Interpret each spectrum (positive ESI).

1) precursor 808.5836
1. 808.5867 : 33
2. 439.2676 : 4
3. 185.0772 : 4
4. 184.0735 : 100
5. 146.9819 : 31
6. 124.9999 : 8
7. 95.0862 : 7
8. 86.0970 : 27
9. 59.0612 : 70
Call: Tentative composition C44H84NNaO8P+. Class: Glycerophospholipids. This scan alone may not settle the call. Estimated probability 0.76. RT = 579 s

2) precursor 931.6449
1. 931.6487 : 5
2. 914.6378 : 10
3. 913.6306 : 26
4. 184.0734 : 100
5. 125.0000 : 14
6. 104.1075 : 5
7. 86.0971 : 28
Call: Low-mass fragments fit 104.1075 C5H14NO+, 86.0971 C5H12N+. Formula: undetermined. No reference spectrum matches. RT = 580 s

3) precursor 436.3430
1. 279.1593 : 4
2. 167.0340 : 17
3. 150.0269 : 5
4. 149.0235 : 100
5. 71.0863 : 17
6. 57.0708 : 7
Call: Fragments: 167.0340 C8H7O4+, 149.0235 C8H5O3+, 71.0863 C5H11+, 57.0708 C4H9+. C26H46NO4+; most likely C26H42O4 as [M+NH4]+. No structure assigned. Estimated probability 0.93. RT = 581 s.
Structure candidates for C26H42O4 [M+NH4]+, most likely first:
Dinonyl phthalate, CCCCCCCCCOC(=O)c1ccccc1C(=O)OCCCCCCCCC (11%)
Octyl decyl phthalate, CCCCCCCCCCOC(=O)c1ccccc1C(=O)OCCCCCCCC (5%)
1-O-heptyl 2-O-undecyl benzene-1,2-dicarboxylate, CCCCCCCCCCCOC(=O)c1ccccc1C(=O)OCCCCCCC (4%)
bis(2-ethylheptyl) benzene-1,2-dicarboxylate, CCCCCC(CC)COC(=O)c1ccccc1C(=O)OCC(CC)CCCCC (3%)
other (77%)

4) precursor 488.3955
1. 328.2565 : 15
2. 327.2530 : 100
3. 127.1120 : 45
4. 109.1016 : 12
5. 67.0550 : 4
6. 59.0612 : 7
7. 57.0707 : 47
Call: Fragment formulas: 327.2530 C19H35O4+, 127.1120 C8H15O+, 109.1016 C8H13+, 67.0550 C5H7+, 57.0707 C4H9+. Tentative composition C27H54NO6+. RT = 582 s

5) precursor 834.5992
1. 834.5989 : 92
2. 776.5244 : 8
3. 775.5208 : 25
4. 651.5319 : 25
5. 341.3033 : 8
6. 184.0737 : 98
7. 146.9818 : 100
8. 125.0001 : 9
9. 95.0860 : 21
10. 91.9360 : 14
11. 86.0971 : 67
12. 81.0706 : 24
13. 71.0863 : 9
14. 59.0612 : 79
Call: Main product ions: 146.9818 C2H5NaO4P+, 95.0860 C7H11+, 86.0971 C5H12N+, 81.0706 C6H9+, 71.0863 C5H11+. Tentative composition C46H86NNaO8P+. Estimated probability 0.63. RT = 584 s

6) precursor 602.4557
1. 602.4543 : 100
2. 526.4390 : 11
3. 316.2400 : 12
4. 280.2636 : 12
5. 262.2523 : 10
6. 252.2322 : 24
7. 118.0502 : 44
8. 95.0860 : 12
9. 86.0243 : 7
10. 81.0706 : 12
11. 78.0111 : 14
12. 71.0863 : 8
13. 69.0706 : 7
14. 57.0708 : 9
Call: Low-mass fragments fit 118.0502 C4H8NO3+, 95.0860 C7H11+, 81.0706 C6H9+, 71.0863 C5H11+, 57.0708 C4H9+. Ranked ion formulas (unconfirmed): C40H60NO3+, score 0.42. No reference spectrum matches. RT = 584 s

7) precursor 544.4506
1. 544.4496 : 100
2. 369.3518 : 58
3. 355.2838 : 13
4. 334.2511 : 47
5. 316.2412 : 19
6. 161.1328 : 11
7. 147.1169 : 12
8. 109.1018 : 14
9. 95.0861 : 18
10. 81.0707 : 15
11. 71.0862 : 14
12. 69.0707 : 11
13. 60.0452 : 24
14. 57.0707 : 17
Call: Low-mass fragments fit 95.0861 C7H11+, 81.0707 C6H9+, 71.0862 C5H11+, 60.0452 C2H6NO+, 57.0707 C4H9+. Formula: undetermined. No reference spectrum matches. RT = 586 s

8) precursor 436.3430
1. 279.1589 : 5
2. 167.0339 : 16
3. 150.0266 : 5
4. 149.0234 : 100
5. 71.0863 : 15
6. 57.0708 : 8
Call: Main product ions: 167.0339 C8H7O4+, 149.0234 C8H5O3+, 71.0863 C5H11+. C26H46NO4+; most likely C26H42O4 as [M+NH4]+. No structure assigned. Estimated probability 0.93. RT = 590 s.
Structure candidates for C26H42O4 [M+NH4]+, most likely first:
Dinonyl phthalate, CCCCCCCCCOC(=O)c1ccccc1C(=O)OCCCCCCCCC (11%)
Octyl decyl phthalate, CCCCCCCCCCOC(=O)c1ccccc1C(=O)OCCCCCCCC (5%)
1-O-heptyl 2-O-undecyl benzene-1,2-dicarboxylate, CCCCCCCCCCCOC(=O)c1ccccc1C(=O)OCCCCCCC (4%)
bis(2-ethylheptyl) benzene-1,2-dicarboxylate, CCCCCC(CC)COC(=O)c1ccccc1C(=O)OCC(CC)CCCCC (3%)
other (77%)

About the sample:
Sample origin: Homo sapiens
Study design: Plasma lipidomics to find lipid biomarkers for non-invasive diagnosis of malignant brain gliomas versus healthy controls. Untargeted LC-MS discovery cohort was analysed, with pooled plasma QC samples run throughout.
Extract: chloroform/methanol (2:1)
Material: plasma
Data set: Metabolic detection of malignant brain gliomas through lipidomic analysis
